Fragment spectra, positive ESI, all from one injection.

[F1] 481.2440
95.0864 41 C7H11+
97.0655 40
116.0712 38
123.0811 114 C8H11O+
130.0658 82 C9H8N+
153.0664 267 C7H9N2O2+
177.0891 146
184.1131 93 C13H14N+
207.0995 98 C7H15N2O5+
213.1397 141 C14H17N2+
221.1296 267 C12H17N2O2+
241.1346 295 C15H17N2O+
249.1243 999 C13H17N2O3+
269.1294 699 C16H17N2O2+
310.1925 615 C19H24N3O+
338.1874 320 C20H24N3O2+
366.1826 77 C21H24N3O3+
453.2487 41
Ion C26H33N4O5+, likely [M+H]+ of C26H32N4O5; structure open. (p = 0.84). It comes off at 384 s.

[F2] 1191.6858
86.0974 158 C5H12N+
116.0713 441 C5H10NO2+
159.0924 603 C10H11N2+
187.0879 78 C11H11N2O+
187.1089 100 C8H15N2O3+
196.1705 389 C12H22NO+
224.1654 332 C13H22NO2+
230.1296 86 C13H16N3O+
242.1758 106 C13H24NO3+
243.1712 151 C12H23N2O3+
257.1295 218 C15H17N2O2+
258.1247 206 C14H16N3O2+
295.2028 111 C16H27N2O3+
311.2342 108 C17H31N2O3+
339.2289 140 C18H31N2O4+
382.2721 80
568.3517 218
596.3467 999
Ion C64H91N10O12+, likely [2M+H]+ of C32H45N5O6; structure open. Likely class: Peptidomimetics. This ion alone may not settle the call. (p = 0.86). It comes off at 385 s.

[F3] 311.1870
81.0708 18
95.0864 22
97.0656 18
109.1019 24
111.0447 46 C6H7O2+
121.1018 23
123.0811 42 C8H11O+
153.0552 88 C8H9O3+
181.0502 46 C9H9O4+
181.1230 32
191.1074 44 C12H15O2+
209.1180 999 C12H17O3+
237.1129 844 C13H17O4+
255.1235 168 C13H19O5+
275.2018 20
293.1760 79 C17H25O4+
293.2122 41
311.1865 70 precursor
Ion C17H27O5+, likely [M+H]+ of C17H26O5; structure open. (p = 0.87). It comes off at 387 s.

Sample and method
Organisms in the study include: Epicoccum, Bacillus
MS platform: Q Exactive
Study design: Crude extracts of fungal and bacterial strains isolated from citrus trees under high citrus greening (HLB) pressure were profiled by LC-MS. All strains inhibited Liberibacter crescens in vitro. The design has no replicated comparison groups.
Preparation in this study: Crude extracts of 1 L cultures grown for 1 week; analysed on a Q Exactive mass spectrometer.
Run details: time: 1 week; material: crude extract of culture
Data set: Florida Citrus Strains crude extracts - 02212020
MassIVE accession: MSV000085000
